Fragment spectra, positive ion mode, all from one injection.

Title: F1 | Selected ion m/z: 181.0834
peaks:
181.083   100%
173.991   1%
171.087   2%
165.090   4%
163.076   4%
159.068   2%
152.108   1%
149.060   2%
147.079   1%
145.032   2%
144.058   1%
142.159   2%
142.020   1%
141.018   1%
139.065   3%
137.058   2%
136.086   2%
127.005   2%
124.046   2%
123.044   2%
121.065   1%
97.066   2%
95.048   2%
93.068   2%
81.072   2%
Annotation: Best ion formula, uncertain: C8H14NaO3+. A better scan would help confirm this. Elutes at 0.9 min.

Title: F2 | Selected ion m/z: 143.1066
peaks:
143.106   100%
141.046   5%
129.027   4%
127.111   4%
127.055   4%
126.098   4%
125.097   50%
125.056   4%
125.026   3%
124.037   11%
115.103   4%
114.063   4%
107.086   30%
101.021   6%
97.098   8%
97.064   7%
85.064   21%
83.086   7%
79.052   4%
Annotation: Likely formula C8H14O2 ([M+H]+, ion C8H15O2+). A better scan would help confirm this. Confidence 0.83. Elutes at 0.7 min.
Peak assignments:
  83.086 = C6H11+ (loss of C2H4O2)
  85.064 = C5H9O+ (loss of C3H6O)
  97.064 = C6H9O+ (loss of C2H6O)
  107.086 = C8H11+ (loss of 2 H2O)
  125.097 = C8H13O+ (loss of H2O)
  143.106 = C8H15O2+ precursor
Structure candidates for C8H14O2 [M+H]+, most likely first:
  CCCC1CCCC(=O)O1: 0.22
  gamma-Octanolactone, CCCCC1CCC(=O)O1: 0.10
  3,4-diethyloxolan-2-one, CCC1COC(=O)C1CC: 0.03
  something else: 0.65

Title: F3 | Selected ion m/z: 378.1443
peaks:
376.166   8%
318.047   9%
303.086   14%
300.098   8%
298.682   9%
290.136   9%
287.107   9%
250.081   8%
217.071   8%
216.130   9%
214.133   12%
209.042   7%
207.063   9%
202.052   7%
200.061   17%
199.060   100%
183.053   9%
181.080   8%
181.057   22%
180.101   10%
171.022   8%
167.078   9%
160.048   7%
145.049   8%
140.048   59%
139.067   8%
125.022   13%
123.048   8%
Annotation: Best ion formula, uncertain: C19H21N3NaO4+. A better scan would help confirm this. Confidence 0.66. Elutes at 0.8 min.
Peak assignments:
  125.022 = C4H3N3O2+•
  140.048 = C10H6N+
  145.049 = C6H9O4+
  160.048 = C6H7N3NaO+
  167.078 = C6H12N2NaO2+
  180.101 = C10H14NO2+ (loss of C9H7N2NaO2)
  183.053 = C9H8N2NaO+ (loss of C10H13NO3)
  199.060 = C10H10NNaO2+•
  214.133 = C13H16N3+ (loss of C6H5NaO4)
  250.081 = C11H12N3O4+ (loss of C8H9Na)
  303.086 = C17H14NNaO3+•

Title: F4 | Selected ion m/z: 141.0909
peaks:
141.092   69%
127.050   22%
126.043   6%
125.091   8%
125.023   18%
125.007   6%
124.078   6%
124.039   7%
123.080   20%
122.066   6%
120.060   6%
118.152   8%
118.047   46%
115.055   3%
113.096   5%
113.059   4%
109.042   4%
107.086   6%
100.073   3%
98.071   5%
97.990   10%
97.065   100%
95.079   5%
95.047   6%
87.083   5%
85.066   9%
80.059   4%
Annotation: Mass differences fit H2O to 123.080. Small ions: 107.086 C8H11+, 97.065 C6H9O+. Elutes at 0.9 min.

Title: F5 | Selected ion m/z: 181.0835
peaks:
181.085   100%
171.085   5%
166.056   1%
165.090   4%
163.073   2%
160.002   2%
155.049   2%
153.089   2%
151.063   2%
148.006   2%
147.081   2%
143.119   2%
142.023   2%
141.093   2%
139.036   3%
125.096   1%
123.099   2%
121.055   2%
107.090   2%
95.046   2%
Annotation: Best ion formula, uncertain: C8H14NaO3+. A better scan would help confirm this. Elutes at 0.9 min.

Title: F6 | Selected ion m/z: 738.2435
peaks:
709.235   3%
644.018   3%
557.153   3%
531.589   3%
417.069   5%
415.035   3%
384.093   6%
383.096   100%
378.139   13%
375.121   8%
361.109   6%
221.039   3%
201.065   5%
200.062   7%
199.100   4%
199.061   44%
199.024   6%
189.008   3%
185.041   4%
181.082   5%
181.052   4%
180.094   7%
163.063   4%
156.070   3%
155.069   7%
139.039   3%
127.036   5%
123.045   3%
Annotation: Best ion formula, uncertain: C30H44NO20+. Another ion of the same compound would help confirm this. Confidence 0.59. Elutes at 0.9 min.
Peak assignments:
  199.024 = C8H7O6+
  375.121 = C23H19O5+
  378.139 = C15H24NO10+
  383.096 = C17H19O10+
  384.093 = C16H18NO10+

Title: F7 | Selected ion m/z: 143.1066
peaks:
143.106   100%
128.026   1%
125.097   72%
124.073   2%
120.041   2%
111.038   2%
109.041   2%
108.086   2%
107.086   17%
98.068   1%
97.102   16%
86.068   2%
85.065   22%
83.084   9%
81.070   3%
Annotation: Likely formula C8H14O2 ([M+H]+, ion C8H15O2+). A better scan would help confirm this. Confidence 0.92. Elutes at 0.9 min.
Peak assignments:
  85.065 = C5H9O+ (loss of C3H6O)
  97.102 = C7H13+ (loss of CH2O2)
  107.086 = C8H11+ (loss of 2 H2O)
  125.097 = C8H13O+ (loss of H2O)
  143.106 = C8H15O2+ precursor
Structure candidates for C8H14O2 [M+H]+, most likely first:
  gamma-Octanolactone, CCCCC1CCC(=O)O1: 0.09
  3,6-Octanedione, CCC(=O)CCC(=O)CC: 0.04
  6-methylheptane-2,5-dione, CC(=O)CCC(=O)C(C)C: 0.03
  3-methylheptane-2,6-dione, CC(=O)CCC(C)C(C)=O: 0.03
  2,5-Octanedione, CCCC(=O)CCC(C)=O: 0.03
  something else: 0.78

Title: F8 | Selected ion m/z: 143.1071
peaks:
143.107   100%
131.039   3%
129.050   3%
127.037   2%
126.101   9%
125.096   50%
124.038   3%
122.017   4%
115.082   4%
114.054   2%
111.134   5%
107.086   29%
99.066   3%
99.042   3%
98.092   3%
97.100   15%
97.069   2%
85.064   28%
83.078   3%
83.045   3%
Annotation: Likely formula C8H14O2 ([M+H]+, ion C8H15O2+). A better scan would help confirm this. Confidence 0.79. Elutes at 0.7 min.
Peak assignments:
  85.064 = C5H9O+ (loss of C3H6O)
  97.100 = C7H13+ (loss of CH2O2)
  107.086 = C8H11+ (loss of 2 H2O)
  125.096 = C8H13O+ (loss of H2O)
  143.107 = C8H15O2+ precursor
Structure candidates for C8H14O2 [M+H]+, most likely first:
  gamma-Octanolactone, CCCCC1CCC(=O)O1: 0.11
  4,6-dimethyloxepan-2-one, CC1COC(=O)CC(C)C1: 0.04
  2,2,5,5-tetramethyloxolan-3-one, CC1(C)CC(=O)C(C)(C)O1: 0.03
  4-hydroxy-6-methylhept-3-en-2-one, CC(=O)C=C(O)CC(C)C: 0.03
  something else: 0.79

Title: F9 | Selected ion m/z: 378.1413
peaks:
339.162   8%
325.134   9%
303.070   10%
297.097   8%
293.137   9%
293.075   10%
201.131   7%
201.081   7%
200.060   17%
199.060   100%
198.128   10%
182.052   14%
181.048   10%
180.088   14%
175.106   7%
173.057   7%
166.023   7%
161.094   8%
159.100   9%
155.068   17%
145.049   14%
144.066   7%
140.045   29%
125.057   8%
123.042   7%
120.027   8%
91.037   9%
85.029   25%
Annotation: Best ion formula, uncertain: C19H21N3NaO4+. A better scan would help confirm this. Confidence 0.78. Elutes at 0.7 min.
Peak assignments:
  85.029 = C4H5O2+
  123.042 = C5H8NaO2+
  125.057 = C5H10NaO2+
  140.045 = C5H6N3O2+
  144.066 = C6H10NO3+
  145.049 = C6H9O4+
  155.068 = C6H12NaO3+
  161.094 = C9H14NaO+
  166.023 = C4H5N3NaO3+
  173.057 = C9H10NaO2+
  182.052 = C5H9N3NaO3+ (loss of C14H12O)
  198.128 = C14H16N+ (loss of C5H5N2NaO4)
  199.060 = C10H10NNaO2+•
  293.075 = C14H12N3NaO3+•

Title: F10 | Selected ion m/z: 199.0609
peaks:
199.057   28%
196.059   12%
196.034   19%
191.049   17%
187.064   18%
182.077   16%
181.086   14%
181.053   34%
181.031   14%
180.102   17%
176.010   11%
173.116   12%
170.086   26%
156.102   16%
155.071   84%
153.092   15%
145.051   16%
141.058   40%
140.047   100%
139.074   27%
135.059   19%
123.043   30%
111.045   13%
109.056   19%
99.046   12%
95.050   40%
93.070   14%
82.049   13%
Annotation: Ion formula C9H11O5+; adduct and structure open. A better scan would help confirm this. Elutes at 0.6 min.

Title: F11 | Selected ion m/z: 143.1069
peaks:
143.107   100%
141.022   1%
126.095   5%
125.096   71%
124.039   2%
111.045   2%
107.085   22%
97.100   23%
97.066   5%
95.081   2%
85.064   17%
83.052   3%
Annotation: Likely formula C8H14O2 ([M+H]+, ion C8H15O2+). Confidence 0.77. Elutes at 0.8 min.
Peak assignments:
  85.064 = C5H9O+ (loss of C3H6O)
  97.066 = C6H9O+ (loss of C2H6O)
  97.100 = C7H13+ (loss of CH2O2)
  107.085 = C8H11+ (loss of 2 H2O)
  125.096 = C8H13O+ (loss of H2O)
  143.107 = C8H15O2+ precursor

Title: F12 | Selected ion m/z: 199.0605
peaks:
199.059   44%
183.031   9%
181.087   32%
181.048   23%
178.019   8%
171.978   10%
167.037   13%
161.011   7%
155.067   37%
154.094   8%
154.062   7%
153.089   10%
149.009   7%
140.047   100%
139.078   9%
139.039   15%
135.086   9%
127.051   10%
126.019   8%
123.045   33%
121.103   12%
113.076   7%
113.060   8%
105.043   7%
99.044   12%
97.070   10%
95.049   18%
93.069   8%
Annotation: Tentatively Syringic acid, COc1cc(C(=O)O)cc(OC)c1O (C9H10O5, [M+H]+). Confidence 0.58. Elutes at 0.6 min.
Peak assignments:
  93.069 = C7H9+ (loss of C2H2O5)
  95.049 = C6H7O+ (loss of C3H4O4)
  99.044 = C5H7O2+ (loss of C4H4O3)
  113.060 = C6H9O2+ (loss of C3H2O3)
  123.045 = C7H7O2+ (loss of C2H4O3)
  139.039 = C7H7O3+ (loss of C2H4O2)
  140.047 = C7H8O3+•
  199.059 = C9H11O5+ precursor
Structure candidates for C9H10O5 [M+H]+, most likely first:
  Syringic acid, COc1cc(C(=O)O)cc(OC)c1O: 0.58
  3-Hydroxy-4,5-dimethoxybenzoic acid, COc1cc(C(=O)O)cc(O)c1OC: 0.25
  something else: 0.17

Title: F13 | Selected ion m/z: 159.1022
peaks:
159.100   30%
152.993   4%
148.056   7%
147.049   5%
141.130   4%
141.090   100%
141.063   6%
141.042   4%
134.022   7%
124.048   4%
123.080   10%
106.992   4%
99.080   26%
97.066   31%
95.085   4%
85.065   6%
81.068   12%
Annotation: Likely formula C8H14O3 ([M+H]+, ion C8H15O3+). A better scan would help confirm this. Confidence 0.75. Elutes at 0.9 min.
Peak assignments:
  85.065 = C5H9O+ (loss of C3H6O2)
  97.066 = C6H9O+ (loss of C2H6O2)
  99.080 = C6H11O+ (loss of C2H4O2)
  123.080 = C8H11O+ (loss of 2 H2O)
  141.090 = C8H13O2+ (loss of H2O)
  159.100 = C8H15O3+ precursor

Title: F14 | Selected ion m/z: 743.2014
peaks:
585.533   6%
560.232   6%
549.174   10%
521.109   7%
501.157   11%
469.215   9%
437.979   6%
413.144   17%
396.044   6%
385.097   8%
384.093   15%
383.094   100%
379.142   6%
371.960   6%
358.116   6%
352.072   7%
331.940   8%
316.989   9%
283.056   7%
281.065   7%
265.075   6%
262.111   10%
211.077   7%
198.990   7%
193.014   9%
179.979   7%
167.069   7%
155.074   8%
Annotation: Ion formula C30H40NaO20+; adduct and structure open. A better scan would help confirm this. Confidence 0.90. Elutes at 0.7 min.
Peak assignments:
  167.069 = C9H11O3+
  281.065 = C13H13O7+
  283.056 = C14H12NaO5+
  383.094 = C15H20NaO10+
  413.144 = C19H25O10+
  521.109 = C18H26NaO16+

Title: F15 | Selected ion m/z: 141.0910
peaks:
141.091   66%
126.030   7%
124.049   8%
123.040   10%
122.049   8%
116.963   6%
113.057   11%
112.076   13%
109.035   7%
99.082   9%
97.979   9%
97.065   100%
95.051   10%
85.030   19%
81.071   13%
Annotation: Ion formula C8H13O2+; adduct and structure open. A better scan would help confirm this. Confidence 0.94. Elutes at 0.6 min.
Peak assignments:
  81.071 = C6H9+ (loss of C2H4O2)
  97.065 = C6H9O+ (loss of C2H4O)
  141.091 = C8H13O2+ precursor

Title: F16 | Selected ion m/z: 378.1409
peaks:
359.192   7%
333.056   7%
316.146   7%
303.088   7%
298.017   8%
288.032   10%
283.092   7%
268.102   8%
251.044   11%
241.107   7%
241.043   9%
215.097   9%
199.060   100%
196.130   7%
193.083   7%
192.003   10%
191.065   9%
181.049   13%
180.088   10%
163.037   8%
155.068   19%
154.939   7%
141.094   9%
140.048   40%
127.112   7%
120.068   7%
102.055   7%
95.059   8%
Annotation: Best ion formula, uncertain: C19H21N3NaO4+. A better scan would help confirm this. Confidence 0.76. Elutes at 0.7 min.
Peak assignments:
  102.055 = C4H8NO2+
  127.112 = C8H15O+
  140.048 = C8H7NNa+
  155.068 = C6H12NaO3+
  163.037 = C7H8NaO3+
  180.088 = C9H12N2O2+•
  181.049 = C9H9O4+ (loss of C10H12N3Na)
  193.083 = C9H14NaO3+ (loss of C10H7N3O)
  199.060 = C10H10NNaO2+•

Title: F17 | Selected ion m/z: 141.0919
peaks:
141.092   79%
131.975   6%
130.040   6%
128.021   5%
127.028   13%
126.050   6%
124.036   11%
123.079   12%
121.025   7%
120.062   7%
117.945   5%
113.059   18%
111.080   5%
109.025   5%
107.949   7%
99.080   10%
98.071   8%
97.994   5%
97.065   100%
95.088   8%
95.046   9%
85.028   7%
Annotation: Mass differences fit C2H4 to 113.059. Small ions: 113.059 C6H9O2+, 97.065 C6H9O+, 85.028 C4H5O2+. Elutes at 0.6 min.

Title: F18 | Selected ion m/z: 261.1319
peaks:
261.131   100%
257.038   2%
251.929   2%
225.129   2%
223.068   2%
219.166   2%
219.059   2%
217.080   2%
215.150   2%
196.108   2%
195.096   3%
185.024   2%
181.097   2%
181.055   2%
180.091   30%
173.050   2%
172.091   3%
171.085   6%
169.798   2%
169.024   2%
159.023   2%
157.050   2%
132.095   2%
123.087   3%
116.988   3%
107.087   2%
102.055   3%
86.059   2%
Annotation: Best ion formula, uncertain: C10H22NaO6+. Another ion of the same compound would help confirm this. Elutes at 0.8 min.

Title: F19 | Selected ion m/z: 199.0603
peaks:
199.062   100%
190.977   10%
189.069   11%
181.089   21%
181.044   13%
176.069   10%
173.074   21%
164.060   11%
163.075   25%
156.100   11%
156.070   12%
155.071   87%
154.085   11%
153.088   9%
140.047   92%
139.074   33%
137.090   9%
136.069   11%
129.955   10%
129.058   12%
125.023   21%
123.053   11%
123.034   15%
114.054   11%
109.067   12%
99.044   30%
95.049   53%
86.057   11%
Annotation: Tentatively Syringic acid, COc1cc(C(=O)O)cc(OC)c1O or a related isomer (C9H10O5, [M+H]+). Confidence 0.56. Elutes at 0.7 min.
Peak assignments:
  95.049 = C6H7O+ (loss of C3H4O4)
  99.044 = C5H7O2+ (loss of C4H4O3)
  125.023 = C6H5O3+ (loss of C3H6O2)
  140.047 = C7H8O3+•
  155.071 = C8H11O3+ (loss of CO2)
  199.062 = C9H11O5+ precursor
Structure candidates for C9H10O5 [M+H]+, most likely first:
  Syringic acid, COc1cc(C(=O)O)cc(OC)c1O: 0.35
  3-Hydroxy-4,5-dimethoxybenzoic acid, COc1cc(C(=O)O)cc(O)c1OC: 0.16
  something else: 0.49
